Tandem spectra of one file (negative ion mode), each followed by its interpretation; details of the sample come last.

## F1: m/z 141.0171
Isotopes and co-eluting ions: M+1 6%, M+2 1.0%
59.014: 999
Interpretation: Tentative composition C4H6NaO4-. This ion alone may not settle the call. RT 2.4 min. CE 77.
Fragment ions: m/z 59.014 C2H3O2- (loss of C2H3NaO2)

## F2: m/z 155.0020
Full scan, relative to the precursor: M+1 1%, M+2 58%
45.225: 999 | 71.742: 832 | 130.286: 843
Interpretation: Tentative composition C3H7O5S-. This scan alone may not settle the call. Much of the strong signal is not assigned to this ion. RT 2.5 min. CE 77.

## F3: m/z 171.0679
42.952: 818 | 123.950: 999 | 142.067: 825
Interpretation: Composition C9H7N4-; not identified further. This scan alone may not settle the call. The spectrum may be mixed. RT 2.5 min. CE 77.

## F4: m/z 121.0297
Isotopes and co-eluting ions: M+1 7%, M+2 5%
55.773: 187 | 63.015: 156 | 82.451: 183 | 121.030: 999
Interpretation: Composition C7H5O2-; not identified further. This scan alone may not settle the call. RT 2.5 min. CE 77.

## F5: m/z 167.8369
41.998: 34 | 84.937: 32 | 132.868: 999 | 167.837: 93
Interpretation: Reads as inorganic or metal-containing ion. This scan alone may not settle the call. RT 2.5 min. CE 77.

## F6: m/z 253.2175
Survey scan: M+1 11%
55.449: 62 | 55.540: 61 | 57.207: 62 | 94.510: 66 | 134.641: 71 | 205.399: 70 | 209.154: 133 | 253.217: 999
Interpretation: Composition C16H29O2-; not identified further. This scan alone may not settle the call. RT 2.5 min. CE 77.

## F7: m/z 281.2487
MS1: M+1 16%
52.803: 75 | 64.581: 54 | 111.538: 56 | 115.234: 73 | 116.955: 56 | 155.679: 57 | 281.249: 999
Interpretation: Composition C18H33O2-; not identified further. This scan alone may not settle the call. RT 2.5 min. CE 77.

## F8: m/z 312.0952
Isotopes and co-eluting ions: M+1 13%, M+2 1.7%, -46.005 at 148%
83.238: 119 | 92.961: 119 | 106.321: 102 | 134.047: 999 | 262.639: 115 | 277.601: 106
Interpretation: Composition C11H14N5O6-; not identified further. This scan alone may not settle the call. RT 2.5 min. CE 77.
Fragment ions: m/z 134.047 C5H4N5-

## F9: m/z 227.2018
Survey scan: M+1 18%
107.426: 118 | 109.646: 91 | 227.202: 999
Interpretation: Composition C14H27O2-; not identified further. This scan alone may not settle the call. RT 2.5 min. CE 77.

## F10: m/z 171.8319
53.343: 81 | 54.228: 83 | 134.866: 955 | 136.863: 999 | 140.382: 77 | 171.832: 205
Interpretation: Reads as inorganic or metal-containing ion. This scan alone may not settle the call. RT 2.5 min. CE 77.

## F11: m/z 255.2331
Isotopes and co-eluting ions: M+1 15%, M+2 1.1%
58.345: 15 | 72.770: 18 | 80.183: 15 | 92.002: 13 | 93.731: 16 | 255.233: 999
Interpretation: Composition C16H31O2-; not identified further. This scan alone may not settle the call. RT 2.5 min. CE 77.

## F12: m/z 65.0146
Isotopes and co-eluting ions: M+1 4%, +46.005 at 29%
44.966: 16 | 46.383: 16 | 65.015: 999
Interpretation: Composition C3HN2-; not identified further. This ion alone may not settle the call. RT 2.5 min. CE 77.

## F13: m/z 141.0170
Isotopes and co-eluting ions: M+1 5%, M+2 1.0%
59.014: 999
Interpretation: Composition C4H6NaO4-; not identified further. This ion alone may not settle the call. RT 2.5 min. CE 77.
Fragment ions: m/z 59.014 C2H3O2- (loss of C2H3NaO2)

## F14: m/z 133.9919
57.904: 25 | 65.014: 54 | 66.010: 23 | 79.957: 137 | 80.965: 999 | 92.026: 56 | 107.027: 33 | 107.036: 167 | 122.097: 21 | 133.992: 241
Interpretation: Likely 2-cyanoethanesulfonic acid, N#CCCS(=O)(=O)O (C3H5NO3S, [M-H]-). Class: Organic sulfonic acids and derivatives. This scan alone may not settle the call. The spectrum may be mixed. RT 2.5 min. CE 77.
Fragment ions: m/z 133.992 C3H4NO3S- precursor; m/z 80.965 HO3S- (loss of C3H3N)
Chance of each structure for C3H5NO3S [M-H]-: 74% 2-cyanoethanesulfonic acid, N#CCCS(=O)(=O)O; 26% not listed

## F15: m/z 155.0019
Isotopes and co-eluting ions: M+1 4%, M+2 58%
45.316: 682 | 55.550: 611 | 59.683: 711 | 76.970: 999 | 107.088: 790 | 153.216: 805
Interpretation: Tentative composition C3H7O5S-. This scan alone may not settle the call. Much of the strong signal is not assigned to this ion. RT 2.5 min. CE 77.

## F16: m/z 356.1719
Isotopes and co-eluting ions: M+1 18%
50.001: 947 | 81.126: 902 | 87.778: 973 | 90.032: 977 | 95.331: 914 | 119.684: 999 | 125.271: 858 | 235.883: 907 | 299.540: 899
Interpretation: Tentative composition C17H26NO7-. This scan alone may not settle the call. Much of the strong signal is not assigned to this ion. RT 2.5 min. CE 77.

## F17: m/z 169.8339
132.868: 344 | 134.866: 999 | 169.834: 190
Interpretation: Reads as inorganic or metal-containing ion. This scan alone may not settle the call. RT 2.5 min. CE 77.

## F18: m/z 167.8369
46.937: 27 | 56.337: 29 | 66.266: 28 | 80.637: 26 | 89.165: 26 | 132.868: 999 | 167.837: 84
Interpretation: Reads as inorganic or metal-containing ion. This scan alone may not settle the call. RT 2.5 min. CE 77.

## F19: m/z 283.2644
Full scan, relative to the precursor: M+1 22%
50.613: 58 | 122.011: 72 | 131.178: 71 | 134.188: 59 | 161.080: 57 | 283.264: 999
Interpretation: Tentative composition C18H35O2-. This scan alone may not settle the call. RT 2.5 min. CE 77.

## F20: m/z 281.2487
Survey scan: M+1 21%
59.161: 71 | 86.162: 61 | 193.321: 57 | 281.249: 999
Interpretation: Tentative composition C18H33O2-. This scan alone may not settle the call. RT 2.5 min. CE 77.

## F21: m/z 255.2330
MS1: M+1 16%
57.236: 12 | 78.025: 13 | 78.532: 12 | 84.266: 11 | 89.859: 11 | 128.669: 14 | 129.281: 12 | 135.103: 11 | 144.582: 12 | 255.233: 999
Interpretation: Composition C16H31O2-; not identified further. This scan alone may not settle the call. RT 2.5 min. CE 77.

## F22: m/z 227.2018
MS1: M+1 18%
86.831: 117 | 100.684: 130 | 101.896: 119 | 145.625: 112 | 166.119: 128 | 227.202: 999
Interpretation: Composition C14H27O2-; not identified further. This scan alone may not settle the call. RT 2.6 min. CE 77.

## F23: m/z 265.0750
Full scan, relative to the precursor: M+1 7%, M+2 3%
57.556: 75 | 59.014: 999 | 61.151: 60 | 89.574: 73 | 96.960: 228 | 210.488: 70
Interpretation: Composition C10H17O6S-; not identified further. This scan alone may not settle the call. RT 2.6 min. CE 77.
Fragment ions: m/z 96.960 HO4S-; m/z 59.014 C2H3O2-

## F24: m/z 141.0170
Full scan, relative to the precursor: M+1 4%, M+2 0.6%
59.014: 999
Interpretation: Tentative composition C4H6NaO4-. This ion alone may not settle the call. RT 2.6 min. CE 77.
Fragment ions: m/z 59.014 C2H3O2- (loss of C2H3NaO2)

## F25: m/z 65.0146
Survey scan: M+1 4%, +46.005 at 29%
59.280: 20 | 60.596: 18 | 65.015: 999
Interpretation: Composition C3HN2-; not identified further. This ion alone may not settle the call. RT 2.6 min. CE 77.

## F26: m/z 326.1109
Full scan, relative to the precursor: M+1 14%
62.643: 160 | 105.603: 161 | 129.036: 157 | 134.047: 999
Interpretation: Composition C12H16N5O6-; not identified further. This scan alone may not settle the call. RT 2.6 min. CE 77.
Fragment ions: m/z 134.047 C5H4N5-

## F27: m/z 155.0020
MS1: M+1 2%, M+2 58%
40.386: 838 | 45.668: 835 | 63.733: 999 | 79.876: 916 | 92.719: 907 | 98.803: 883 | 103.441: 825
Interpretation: Tentative composition C3H7O5S-. This scan alone may not settle the call. Much of the strong signal is not assigned to this ion. RT 2.6 min. CE 77.

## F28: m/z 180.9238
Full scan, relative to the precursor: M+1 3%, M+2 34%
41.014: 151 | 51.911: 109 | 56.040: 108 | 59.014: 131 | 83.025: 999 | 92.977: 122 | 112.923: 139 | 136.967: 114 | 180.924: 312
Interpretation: No annotation. RT 2.6 min. CE 77.

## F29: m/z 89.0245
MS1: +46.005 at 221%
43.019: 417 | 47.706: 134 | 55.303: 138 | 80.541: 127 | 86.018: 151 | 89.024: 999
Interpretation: Composition C3H5O3-; not identified further. This scan alone may not settle the call. RT 2.6 min. CE 77.

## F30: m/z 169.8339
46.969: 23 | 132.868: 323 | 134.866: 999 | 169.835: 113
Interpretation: Reads as inorganic or metal-containing ion. This scan alone may not settle the call. RT 2.6 min. CE 77.

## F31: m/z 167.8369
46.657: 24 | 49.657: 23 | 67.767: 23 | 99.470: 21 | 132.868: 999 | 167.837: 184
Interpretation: Reads as inorganic or metal-containing ion. This scan alone may not settle the call. RT 2.6 min. CE 77.

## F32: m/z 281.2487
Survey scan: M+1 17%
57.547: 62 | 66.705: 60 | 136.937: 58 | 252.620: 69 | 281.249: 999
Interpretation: Composition C18H33O2-; not identified further. This scan alone may not settle the call. RT 2.6 min. CE 77.

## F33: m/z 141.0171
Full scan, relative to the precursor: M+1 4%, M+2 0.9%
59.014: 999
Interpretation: Tentative composition C4H6NaO4-. This ion alone may not settle the call. RT 2.6 min. CE 77.
Fragment ions: m/z 59.014 C2H3O2- (loss of C2H3NaO2)

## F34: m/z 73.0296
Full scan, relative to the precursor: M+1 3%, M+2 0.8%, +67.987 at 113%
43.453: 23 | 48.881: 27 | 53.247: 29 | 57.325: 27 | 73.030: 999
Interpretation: Composition C3H5O2-; not identified further. This scan alone may not settle the call. RT 2.6 min. CE 77.

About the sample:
Source: Escherichia coli
Instrument: Thermo Orbitrap Exploris 240
Preparation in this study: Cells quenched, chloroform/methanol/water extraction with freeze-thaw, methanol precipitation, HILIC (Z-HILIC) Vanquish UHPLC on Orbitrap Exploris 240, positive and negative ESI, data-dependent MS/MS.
Time: 2 h
Treatment: untreated growth control
Strain: clinical isolate
Material: bacterial cell pellet
Sample: timepoint: 2h
Title: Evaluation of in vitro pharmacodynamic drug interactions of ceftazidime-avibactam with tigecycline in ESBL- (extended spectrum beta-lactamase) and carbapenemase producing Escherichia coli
